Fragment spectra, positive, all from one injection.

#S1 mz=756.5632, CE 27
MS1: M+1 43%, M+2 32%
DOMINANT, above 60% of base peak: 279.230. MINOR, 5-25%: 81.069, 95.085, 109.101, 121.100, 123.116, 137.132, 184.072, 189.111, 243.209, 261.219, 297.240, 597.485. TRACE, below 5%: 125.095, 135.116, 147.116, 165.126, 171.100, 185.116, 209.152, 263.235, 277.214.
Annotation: Tentative formulas, best first: C42H78NO10+ (score 0.84, explains 100%). The first would be C42H77NO10 as [M+H]+. If C42H78NO10+: fragment formulas: 597.485 C39H65O4+, 297.240 C18H33O3+, 279.230 C18H31O2+, 261.219 C18H29O+, 243.209 C18H27+, 189.111 C9H17O4+, 185.116 C10H17O3+, 171.100 C9H15O3+, 147.116 C11H15+, 137.132 C10H17+, 125.095 C8H13O+, 123.116 C9H15+, 121.100 C9H13+, 109.101 C8H13+, 95.085 C7H11+, 81.069 C6H9+. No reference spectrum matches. tR 7.7 min.

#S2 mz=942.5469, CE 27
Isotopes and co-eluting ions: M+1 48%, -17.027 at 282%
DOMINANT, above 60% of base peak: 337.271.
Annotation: Tentatively DLCL 36:4, CCCCCC=CC=CCCCCCCCCC(=O)OCC(O)COP(=O)(O)OCC(O)COP(=O)(O)OCC(O)COC(=O)CCCCCCCCC=CC=CCCCCC or a related isomer (C45H82O15P2, [M+NH4]+). Class: Glycerophospholipids. Another ion of the same compound would help confirm this. Estimated probability 0.66. tR 7.7 min.
Peaks: 337.271: C21H37O3+

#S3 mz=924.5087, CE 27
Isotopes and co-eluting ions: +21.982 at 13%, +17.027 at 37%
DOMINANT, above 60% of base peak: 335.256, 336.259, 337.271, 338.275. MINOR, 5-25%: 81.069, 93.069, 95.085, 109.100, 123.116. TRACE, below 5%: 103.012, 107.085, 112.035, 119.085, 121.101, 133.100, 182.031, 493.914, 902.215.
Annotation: Tentatively CCC=CCC=CCC=CCCCCCCCC(=O)OCC(O)COP(=O)(O)OCC(O)COP(=O)(O)OCC(O)COC(=O)CCCCCCCC=CCC=CCCCCC or a related isomer (C45H80O15P2, [M+H]+). Class: Glycerophospholipids. The selected precursor is its M+1 isotope peak. Estimated probability 0.50. tR 7.7 min.

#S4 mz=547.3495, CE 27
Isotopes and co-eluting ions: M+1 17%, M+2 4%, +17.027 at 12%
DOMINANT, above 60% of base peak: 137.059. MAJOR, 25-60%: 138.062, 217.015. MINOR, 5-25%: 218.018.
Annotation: Likely formula C28H48O7S ([M+NH4]+, ion C28H52NO7S+). The selected precursor is its M+1 isotope peak. Estimated probability 0.92. tR 7.7 min.

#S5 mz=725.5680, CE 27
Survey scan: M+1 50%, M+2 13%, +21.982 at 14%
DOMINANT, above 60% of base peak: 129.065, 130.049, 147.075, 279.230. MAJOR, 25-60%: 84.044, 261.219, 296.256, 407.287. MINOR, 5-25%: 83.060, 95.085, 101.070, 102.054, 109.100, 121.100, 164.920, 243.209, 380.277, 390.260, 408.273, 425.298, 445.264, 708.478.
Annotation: Tentative formulas, best first: C41H77N2O8+ (score 0.75, explains 97%). If C41H77N2O8+: assigned ions: 425.298 C23H41N2O5+, 408.273 C23H38NO5+, 407.287 C23H39N2O4+, 390.260 C23H36NO4+, 380.277 C22H38NO4+, 296.256 C18H34NO2+, 279.230 C18H31O2+, 261.219 C18H29O+, 243.209 C18H27+, 147.075 C5H11N2O3+, 130.049 C5H8NO3+, 129.065 C5H9N2O2+, 121.100 C9H13+, 109.100 C8H13+, 102.054 C4H8NO2+, 101.070 C4H9N2O+, 95.085 C7H11+, 84.044 C4H6NO+, 83.060 C4H7N2+. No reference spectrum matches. tR 7.7 min.

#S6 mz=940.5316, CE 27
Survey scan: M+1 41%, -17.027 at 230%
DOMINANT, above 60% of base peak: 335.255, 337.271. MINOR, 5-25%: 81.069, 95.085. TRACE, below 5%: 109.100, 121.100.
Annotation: Ion formula probably C45H84NO15P2+. Another ion of the same compound would help confirm this. Estimated probability 0.80. tR 7.8 min.
Peaks: 81.069: C6H9+ | 95.085: C7H11+ | 109.100: C8H13+ | 335.255: C21H35O3+ | 337.271: C21H37O3+

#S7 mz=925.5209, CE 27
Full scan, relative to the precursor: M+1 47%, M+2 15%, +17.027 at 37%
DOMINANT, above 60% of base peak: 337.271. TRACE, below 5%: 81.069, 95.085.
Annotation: Likely DLCL 36:4, CCCCCC=CC=CCCCCCCCCC(=O)OCC(O)COP(=O)(O)OCC(O)COP(=O)(O)OCC(O)COC(=O)CCCCCCCCC=CC=CCCCCC or a close isomer (C45H82O15P2, [M+H]+). Class: Glycerophospholipids. Estimated probability 0.74. tR 7.8 min.
Peaks: 81.069: C6H9+ | 95.085: C7H11+ | 337.271: C21H37O3+
Structure candidates for C45H82O15P2 [M+H]+, most likely first: 40% DLCL 36:4, CCCCCC=CC=CCCCCCCCCC(=O)OCC(O)COP(=O)(O)OCC(O)COP(=O)(O)OCC(O)COC(=O)CCCCCCCCC=CC=CCCCCC | 60% other

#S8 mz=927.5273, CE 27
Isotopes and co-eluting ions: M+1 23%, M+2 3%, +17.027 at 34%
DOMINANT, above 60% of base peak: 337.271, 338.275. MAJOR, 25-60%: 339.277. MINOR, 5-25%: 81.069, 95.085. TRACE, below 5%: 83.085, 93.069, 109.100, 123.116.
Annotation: Ion formula probably C45H83O15P2+. The selected precursor is its M+2 isotope peak. tR 7.8 min.

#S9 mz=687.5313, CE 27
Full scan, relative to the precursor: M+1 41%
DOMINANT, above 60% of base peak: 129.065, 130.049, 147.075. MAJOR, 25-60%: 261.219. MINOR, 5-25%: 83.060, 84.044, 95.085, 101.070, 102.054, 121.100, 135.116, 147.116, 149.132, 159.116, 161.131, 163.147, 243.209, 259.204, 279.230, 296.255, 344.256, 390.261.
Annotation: Tentatively CCCCCC=CCC=CCCCCCCCC(=O)OC(C)CCCC=CCC=CCCCCCCCC(=O)NC(CCC(N)=O)C(=O)O or a related isomer (C41H70N2O6, [M+H]+). Class: Carboxylic acids and derivatives. Estimated probability 0.52. tR 7.8 min.
Peaks: 83.060: C4H7N2+ | 84.044: C4H6NO+ | 95.085: C7H11+ | 101.070: C4H9N2O+ | 102.054: C4H8NO2+ | 121.100: C9H13+ | 129.065: C5H9N2O2+ | 130.049: C5H8NO3+ | 135.116: C10H15+ | 147.075: C5H11N2O3+ | 147.116: C11H15+ | 149.132: C11H17+ | 159.116: C12H15+ | 161.131: C12H17+ | 163.147: C12H19+ | 243.209: C18H27+ | 259.204: C18H27O+ | 261.219: C18H29O+ | 279.230: C18H31O2+ | 296.255: C18H34NO2+ | 344.256: C22H34NO2+ | 390.261: C23H36NO4+
Structure candidates for C41H70N2O6 [M+H]+, most likely first: 24% CCCCCC=CCC=CCCCCCCCC(=O)OC(C)CCCC=CCC=CCCCCCCCC(=O)NC(CCC(N)=O)C(=O)O | 4% CCCCCC=CCC=CCCCCCCCC(=O)OC(C=CCC=CCCCCC)CCCCCCC(=O)NC(CCC(N)=O)C(=O)O (in silico) | 72% other

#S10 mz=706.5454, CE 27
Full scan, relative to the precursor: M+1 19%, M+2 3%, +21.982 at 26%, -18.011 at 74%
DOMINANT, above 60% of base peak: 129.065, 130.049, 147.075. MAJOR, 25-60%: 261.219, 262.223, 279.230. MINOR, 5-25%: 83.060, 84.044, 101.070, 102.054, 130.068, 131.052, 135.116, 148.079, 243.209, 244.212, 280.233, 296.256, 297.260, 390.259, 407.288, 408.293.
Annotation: Fragments with one fitting formula: 147.075 C5H11N2O3+, 135.116 C10H15+, 130.049 C5H8NO3+, 129.065 C5H9N2O2+, 102.054 C4H8NO2+, 101.070 C4H9N2O+, 84.044 C4H6NO+, 83.060 C4H7N2+. Possible markers: 84.044 (glutamate or glutamine fragment). Formula: undetermined. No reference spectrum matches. tR 7.8 min.

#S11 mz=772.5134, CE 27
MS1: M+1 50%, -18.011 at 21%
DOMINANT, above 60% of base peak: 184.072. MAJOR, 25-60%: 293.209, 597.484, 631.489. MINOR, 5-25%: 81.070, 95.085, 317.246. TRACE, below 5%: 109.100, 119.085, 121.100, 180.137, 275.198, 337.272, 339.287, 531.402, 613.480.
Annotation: Ion formula probably C41H75NO10P+. Estimated probability 0.72. tR 7.8 min.
Peaks: 81.070: C6H9+ | 95.085: C7H11+ | 109.100: C8H13+ | 119.085: C9H11+ | 180.137: C11H18NO+ | 184.072: C5H15NO4P+ | 275.198: C18H27O2+ | 293.209: C18H29O3+ | 317.246: C21H33O2+ | 337.272: C21H37O3+ | 339.287: C21H39O3+ | 613.480: C39H65O5+ loss of C2H10NO5P | 631.489: C39H67O6+ loss of C2H8NO4P

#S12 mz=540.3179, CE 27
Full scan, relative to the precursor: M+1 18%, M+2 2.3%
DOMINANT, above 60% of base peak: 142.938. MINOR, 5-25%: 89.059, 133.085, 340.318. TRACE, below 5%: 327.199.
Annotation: Fragments with one fitting formula: 133.085 C6H13O3+, 89.059 C4H9O2+. Formula: undetermined. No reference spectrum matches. tR 7.8 min.

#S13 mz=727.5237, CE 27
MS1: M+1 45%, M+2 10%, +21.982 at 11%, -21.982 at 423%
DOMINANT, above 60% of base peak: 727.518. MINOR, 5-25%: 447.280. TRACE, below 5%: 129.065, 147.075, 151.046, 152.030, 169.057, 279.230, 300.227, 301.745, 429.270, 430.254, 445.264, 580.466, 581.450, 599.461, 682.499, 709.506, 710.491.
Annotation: Ion formula probably C41H72N2NaO7+. Estimated probability 0.54. tR 7.8 min.
Peaks: 129.065: C5H9N2O2+ | 147.075: C5H11N2O3+ | 151.046: C5H8N2NaO2+ | 152.030: C5H7NNaO3+ | 169.057: C5H10N2NaO3+ | 279.230: C18H31O2+ | 300.227: C18H31NNaO+ | 429.270: C23H38N2NaO4+ | 445.264: C23H38N2NaO5+ | 447.280: C23H40N2NaO5+ | 682.499: C40H69NNaO6+ loss of CH3NO | 709.506: C41H70N2NaO6+ loss of H2O | 710.491: C41H69NNaO7+ loss of NH3 | 727.518: C41H72N2NaO7+ (precursor)

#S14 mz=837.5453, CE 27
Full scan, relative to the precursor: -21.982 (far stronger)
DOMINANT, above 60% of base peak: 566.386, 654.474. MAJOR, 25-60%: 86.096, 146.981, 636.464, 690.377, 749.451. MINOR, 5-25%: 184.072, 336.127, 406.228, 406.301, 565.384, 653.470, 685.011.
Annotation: A weak lead: PC 36:4;O2, C44H80NO10P, [M+Na]+. The selected precursor is its M+1 isotope peak. Estimated probability 0.59. tR 7.8 min.

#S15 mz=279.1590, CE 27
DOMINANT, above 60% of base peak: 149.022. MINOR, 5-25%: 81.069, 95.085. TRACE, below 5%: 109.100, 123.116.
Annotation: Likely formula C16H22O4 ([M+H]+, ion C16H23O4+). Estimated probability 0.97. The spectrum may be mixed. tR 7.8 min.
Peaks: 81.069: C6H9+ loss of C10H14O4 | 95.085: C7H11+ loss of C9H12O4 | 109.100: C8H13+ loss of C8H10O4 | 149.022: C8H5O3+ loss of C8H18O
Structure candidates for C16H22O4 [M+H]+, most likely first: 30% Dibutyl phthalate, CCCCOC(=O)c1ccccc1C(=O)OCCCC | 6% Diisobutyl phthalate, CC(C)COC(=O)c1ccccc1C(=O)OCC(C)C | 64% other

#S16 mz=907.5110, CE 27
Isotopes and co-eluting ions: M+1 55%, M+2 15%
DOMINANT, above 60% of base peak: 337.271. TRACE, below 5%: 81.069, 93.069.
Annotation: Ion formula probably C45H81O14P2+. Another ion of the same compound would help confirm this. Estimated probability 0.82. tR 7.8 min.
Peaks: 81.069: C6H9+ | 93.069: C7H9+ | 337.271: C21H37O3+

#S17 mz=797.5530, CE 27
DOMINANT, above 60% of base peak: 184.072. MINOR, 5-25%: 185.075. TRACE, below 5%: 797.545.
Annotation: Probably PC 36:5;O, C44H78NO9P, as [M+H]+. The selected precursor is its M+1 isotope peak. Estimated probability 0.75. tR 7.9 min.

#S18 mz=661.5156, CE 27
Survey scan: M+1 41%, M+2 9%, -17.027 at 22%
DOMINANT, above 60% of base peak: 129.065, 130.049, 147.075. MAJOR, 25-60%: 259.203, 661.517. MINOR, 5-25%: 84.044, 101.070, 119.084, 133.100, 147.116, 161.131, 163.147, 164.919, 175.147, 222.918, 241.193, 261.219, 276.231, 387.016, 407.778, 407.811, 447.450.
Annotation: Likely formula C39H68N2O6 ([M+H]+, ion C39H69N2O6+). Estimated probability 0.88. tR 7.9 min.
Peaks: 84.044: C4H6NO+ | 101.070: C4H9N2O+ | 119.084: C9H11+ | 129.065: C5H9N2O2+ | 130.049: C5H8NO3+ | 133.100: C10H13+ | 147.075: C5H11N2O3+ | 147.116: C11H15+ | 161.131: C12H17+ | 163.147: C12H19+ | 175.147: C13H19+ | 241.193: C18H25+ | 259.203: C18H27O+ | 261.219: C18H29O+ | 276.231: C18H30NO+ | 661.517: C39H69N2O6+ (precursor)
Structure candidates for C39H68N2O6 [M+H]+, most likely first: 8% CCC=CCC=CCC=CC(CCCCCCC(=O)NC(CCC(N)=O)C(=O)O)OC(=O)CCCCCCCCCCCCCCC (in silico) | 5% CCCCCCCCCCCCCCCC(=O)OC(C)C=CCC=CCC=CCCCCCCCC(=O)NC(CCC(N)=O)C(=O)O (in silico) | 3% CCC=CCC=CC(C=CCCCCCCCC(=O)NC(CCC(N)=O)C(=O)O)OC(=O)CCCCCCCCCCCCCCC (in silico) | 84% other

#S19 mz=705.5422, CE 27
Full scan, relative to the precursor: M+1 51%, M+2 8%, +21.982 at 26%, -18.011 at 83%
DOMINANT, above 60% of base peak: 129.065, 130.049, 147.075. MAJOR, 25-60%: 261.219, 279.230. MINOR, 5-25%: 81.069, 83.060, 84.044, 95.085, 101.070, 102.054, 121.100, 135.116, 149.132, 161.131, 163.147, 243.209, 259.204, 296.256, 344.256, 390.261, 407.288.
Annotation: Ion formula probably C41H73N2O7+. Another ion of the same compound would help confirm this. Estimated probability 0.82. tR 7.9 min.
Peaks: 81.069: C6H9+ | 83.060: C4H7N2+ | 84.044: C4H6NO+ | 95.085: C7H11+ | 101.070: C4H9N2O+ | 102.054: C4H8NO2+ | 121.100: C9H13+ | 129.065: C5H9N2O2+ | 130.049: C5H8NO3+ | 135.116: C10H15+ | 147.075: C5H11N2O3+ | 149.132: C11H17+ | 161.131: C12H17+ | 163.147: C12H19+ | 243.209: C18H27+ | 259.204: C18H27O+ | 261.219: C18H29O+ | 279.230: C18H31O2+ | 296.256: C18H34NO2+ | 344.256: C22H34NO2+ | 390.261: C23H36NO4+ | 407.288: C23H39N2O4+

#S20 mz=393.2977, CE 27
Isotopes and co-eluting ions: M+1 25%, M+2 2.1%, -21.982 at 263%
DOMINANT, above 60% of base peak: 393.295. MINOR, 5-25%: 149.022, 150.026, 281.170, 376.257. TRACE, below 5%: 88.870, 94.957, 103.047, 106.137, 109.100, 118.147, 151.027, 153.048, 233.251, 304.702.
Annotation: Composition C22H42NaO4+; not identified further. tR 7.9 min.

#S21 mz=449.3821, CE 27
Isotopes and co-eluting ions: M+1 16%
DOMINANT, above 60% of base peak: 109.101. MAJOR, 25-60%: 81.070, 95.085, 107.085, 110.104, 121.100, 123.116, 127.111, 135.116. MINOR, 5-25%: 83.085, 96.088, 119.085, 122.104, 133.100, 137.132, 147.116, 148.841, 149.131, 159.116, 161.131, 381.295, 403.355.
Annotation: Likely formula C28H46O3 ([M+NH4]+, ion C28H50NO3+). The selected precursor is its M+1 isotope peak. Estimated probability 0.82. tR 7.9 min.

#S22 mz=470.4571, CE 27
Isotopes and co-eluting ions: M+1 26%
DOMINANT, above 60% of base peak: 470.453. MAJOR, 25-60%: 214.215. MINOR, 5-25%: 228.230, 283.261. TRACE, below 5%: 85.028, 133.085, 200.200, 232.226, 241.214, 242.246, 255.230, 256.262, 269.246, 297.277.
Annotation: A weak lead: Cer 29:0;O2, C29H59NO3, [M+H]+. This scan alone may not settle the call. Estimated probability 0.51. tR 7.9 min.
Peaks: 85.028: C4H5O2+ | 200.200: C12H26NO+ | 214.215: C13H28NO+ | 228.230: C14H30NO+ | 241.214: C15H29O2+ | 242.246: C15H32NO+ | 255.230: C16H31O2+ | 256.262: C16H34NO+ | 269.246: C17H33O2+ | 283.261: C18H35O2+ loss of C11H25NO | 297.277: C19H37O2+ loss of C10H23NO | 470.453: C29H60NO3+ (precursor)

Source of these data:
Species: Helicoverpa armigera
MS platform: Thermo Fusion Tribrid Orbitrap
Study design: Helicoverpa armigera larvae were fed an artificial diet with or without a recombinant Capsicum annuum protease inhibitor (rCanPI-7). Whole larvae were sampled at early, mid and late response times for lipidomics to study metabolic and lipid adaptation to dietary protease inhibitor stress.
Sample: medium: artificial diet; time: late response (48 h); method: positive mode; treatment: artificial diet with rCanPI-7 protease inhibitor; material: whole larvae
Dataset: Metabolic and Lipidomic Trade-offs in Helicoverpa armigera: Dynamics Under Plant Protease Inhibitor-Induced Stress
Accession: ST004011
